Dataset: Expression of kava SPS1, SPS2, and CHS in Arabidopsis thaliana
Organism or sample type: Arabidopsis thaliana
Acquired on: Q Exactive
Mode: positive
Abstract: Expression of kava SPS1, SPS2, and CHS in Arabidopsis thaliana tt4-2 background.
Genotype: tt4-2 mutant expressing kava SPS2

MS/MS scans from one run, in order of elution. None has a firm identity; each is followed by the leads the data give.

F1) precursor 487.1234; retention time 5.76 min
72.081 3
86.097 5
124.889 2
130.065 40
146.118 4
215.139 5
235.076 12 C16H11O2+
243.135 5
247.076 3
249.091 5 C17H13O2+
263.070 80 C17H11O3+
263.098 3
264.078 3
267.102 4 C17H15O3+
275.071 9 C18H11O3+
277.086 26 C18H13O3+
279.103 3
291.067 3
292.073 16 C18H12O4+•
293.082 14
295.096 64 C18H15O4+
297.111 3
303.066 3
305.081 3
307.096 100 C19H15O4+
308.104 5
321.074 22
323.092 39 C19H15O5+
325.108 13 C19H17O5+
326.337 2
335.091 54 C20H15O5+
341.104 10
353.102 51 C20H17O6+
371.113 3
457.112 3
469.113 20 C24H21O10+ (loss of H2O)
What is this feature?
Ion C24H23O11+, likely [M+H]+ of C24H22O11; structure open. (p = 0.81)

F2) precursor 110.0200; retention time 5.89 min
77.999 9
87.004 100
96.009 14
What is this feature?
Reads as magnesium adduct ion (MgC2H4N3O+). (p = 0.92)

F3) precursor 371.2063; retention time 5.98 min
55.018 7 C3H3O+
57.034 6 C3H5O+
67.054 6 C5H7+
69.070 22 C5H9+
79.054 7 C6H7+
81.070 15 C6H9+
91.054 6 C7H7+
93.070 11 C7H9+
95.049 7 C6H7O+
95.085 6 C7H11+
97.065 7 C6H9O+
100.076 12
105.070 2
107.085 7 C8H11+
109.065 7 C7H9O+
109.101 9 C8H13+
116.047 3
119.086 11 C9H11+
123.080 4 C8H11O+
129.055 100 C6H9O3+
133.101 2
135.080 4 C9H11O+
137.060 14 C8H9O2+
137.097 13 C9H13O+
143.070 60 C7H11O3+
147.080 6 C10H11O+
149.096 3
152.083 2
155.107 5 C9H15O2+
161.081 2
161.097 5 C11H13O+
165.091 10 C10H13O2+
172.110 5
185.117 3
193.086 12 C11H13O3+
211.097 10 C11H15O4+
What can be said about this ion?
Ion C19H31O7+, likely [M+H]+ of C19H30O7; structure open. (p = 0.75)

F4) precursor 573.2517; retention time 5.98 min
83.011 8 C2H4NaO2+
84.018 9
95.010 6 C3H4NaO2+
96.018 4
130.065 32
156.039 12
157.048 4
184.035 15
185.042 11 C6H10NaO5+
195.100 8 C9H16NaO3+
201.037 26 C6H10NaO6+
203.053 15 C6H12NaO6+
241.104 5
259.079 30 C9H16NaO7+
331.100 100 C12H20NaO9+
345.118 4
415.157 10 C17H28NaO10+
429.174 4 C18H30NaO10+
457.170 4
487.177 7
555.239 7
Annotation?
Ion C25H42NaO13+, likely [M+Na]+ of C25H42O13; structure open. (p = 0.84)

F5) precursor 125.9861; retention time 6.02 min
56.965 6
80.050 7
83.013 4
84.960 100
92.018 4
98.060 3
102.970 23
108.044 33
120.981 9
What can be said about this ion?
Reads as calcium adduct ion (CaC3H4NO2+). (p = 0.65)

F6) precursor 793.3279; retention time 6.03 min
72.081 11 C4H10N+
129.103 5 C6H13N2O+
136.076 12 C8H10NO+
138.092 12 C8H12NO+
146.061 11 C9H8NO+
148.076 9 C9H10NO+
150.092 11 C9H12NO+
166.086 73 C9H12NO2+
182.082 9 C9H12NO3+
190.051 11
271.146 16
281.128 16 C17H17N2O2+
285.124 9 C16H17N2O3+
297.123 25 C17H17N2O3+
299.139 95 C17H19N2O3+
301.155 13 C17H21N2O3+
311.138 27 C18H19N2O3+
313.119 5 C17H17N2O4+
315.134 100 C17H19N2O4+
325.117 21
327.133 8
337.119 60 C19H17N2O4+
422.208 11 C24H28N3O4+
430.177 5 C25H24N3O4+
434.209 13
446.209 13
448.181 19 C19H30NO11+
449.195 27
450.202 21 C25H28N3O5+
460.188 22
464.219 76 C26H30N3O5+
465.227 8 C28H33O6+
476.180 9
478.198 11 C26H28N3O6+
490.195 28 C24H30N2O9+•
491.206 9 C29H31O7+
What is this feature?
[M+H]+ of C40H48N4O13; a weak lead is Bn-NCC-2, C=CC1=C(C)C(Cc2[nH]c(C3c4[nH]c(Cc5[nH]c(C=O)c(C)c5CCOC5OC(CO)C(O)C(O)C5O)c(C)c4C(=O)C3C(=O)O)c(CCC(=O)O)c2C)NC1=O or something close to it. (p = 0.51).
Chance of each structure for C40H48N4O13 [M+H]+: Bn-NCC-2, C=CC1=C(C)C(Cc2[nH]c(C3c4[nH]c(Cc5[nH]c(C=O)c(C)c5CCOC5OC(CO)C(O)C(O)C5O)c(C)c4C(=O)C3C(=O)O)c(CCC(=O)O)c2C)NC1=O 33% | C=CC1=C(C)C(Cc2[nH]c(C3c4[nH]c(Cc5[nH]c(C=O)c(C)c5CCO)c(C)c4C(=O)C3C(=O)O)c(CCC(=O)OC3OC(CO)C(O)C(O)C3O)c2C)NC1=O (in silico) 3% | none of these 64%

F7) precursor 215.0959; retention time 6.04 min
88.022 1 C3H6NS+
88.076 10 C4H10NO+
89.079 7
90.080 4
103.033 1 C3H7N2S+
105.048 1 C3H9N2S+
109.101 1
115.058 1 C6H11S+
127.112 1
132.890 1
133.086 1
171.070 7 C6H11N4S+ (loss of C2H4O)
215.096 100 precursor
Best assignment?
Ion C8H15N4OS+, likely [M+H]+ of C8H14N4OS; structure open. (p = 0.76)

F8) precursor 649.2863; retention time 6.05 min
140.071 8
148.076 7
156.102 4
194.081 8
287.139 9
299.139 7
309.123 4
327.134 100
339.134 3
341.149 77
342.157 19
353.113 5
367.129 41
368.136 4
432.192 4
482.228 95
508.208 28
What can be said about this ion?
Ranked ion formulas (unconfirmed): C34H41N4O9+, score 0.14. By mass alone: 140.071 C7H10NO2+.

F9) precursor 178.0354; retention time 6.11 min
55.055 6 C4H7+
71.990 9 C2H2NS+
88.022 66 C3H6NS+ (loss of C3H6OS)
113.027 2
114.037 100 C5H8NS+ (piece *CCCCN=C=S)
119.053 13 C5H11OS+ (piece *CCCC[S+](C)[O-])
178.035 17 precursor
Best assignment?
Likely sulforaphane, C[S+]([O-])CCCCN=C=S (C6H11NOS2, [M+H]+). (p = 0.88).
Chance of each structure for C6H11NOS2 [M+H]+: sulforaphane, C[S+]([O-])CCCCN=C=S 88% | 1-isothiocyanato-3-methylsulfinylbutane, CC(CCN=C=S)S(C)=O 4% | none of these 8%

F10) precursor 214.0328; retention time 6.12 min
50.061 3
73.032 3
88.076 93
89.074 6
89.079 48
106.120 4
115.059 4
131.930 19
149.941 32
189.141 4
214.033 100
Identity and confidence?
The ion is C7H13NNaOS2+. This ion alone may not settle the call.

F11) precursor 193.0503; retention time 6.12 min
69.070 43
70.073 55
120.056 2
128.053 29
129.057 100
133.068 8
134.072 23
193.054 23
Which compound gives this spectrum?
No annotation.

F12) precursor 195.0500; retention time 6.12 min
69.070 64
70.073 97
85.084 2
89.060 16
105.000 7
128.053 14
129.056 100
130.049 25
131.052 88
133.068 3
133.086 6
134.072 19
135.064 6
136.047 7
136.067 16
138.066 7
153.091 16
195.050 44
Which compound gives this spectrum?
By mass alone: 89.060 C4H9O2+. Possible markers: 89.060 (polyethylene glycol unit).

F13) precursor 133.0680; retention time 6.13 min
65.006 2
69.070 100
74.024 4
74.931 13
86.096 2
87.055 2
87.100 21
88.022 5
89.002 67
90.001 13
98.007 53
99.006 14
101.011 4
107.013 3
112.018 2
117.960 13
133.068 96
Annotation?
Best ion formula, uncertain: C6H13OS+. Possibly formed in the source.

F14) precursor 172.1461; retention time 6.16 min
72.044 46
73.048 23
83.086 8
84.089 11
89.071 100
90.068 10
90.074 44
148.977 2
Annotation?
By mass alone: 89.071 C3H9N2O+, 83.086 C6H11+, 72.044 C3H6NO+.

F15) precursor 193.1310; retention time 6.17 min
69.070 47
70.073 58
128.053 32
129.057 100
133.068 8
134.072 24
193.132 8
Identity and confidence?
The ion is C9H18N2NaO+. This ion alone may not settle the call. Some main peaks are unassigned, so the spectrum may be mixed.

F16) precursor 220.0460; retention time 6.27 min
86.006 3
130.032 100 C5H8NOS+ (loss of C3H6OS)
176.118 7
220.046 23 precursor
What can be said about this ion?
Best ion formula, uncertain: C8H14NO2S2+. (p = 0.82)
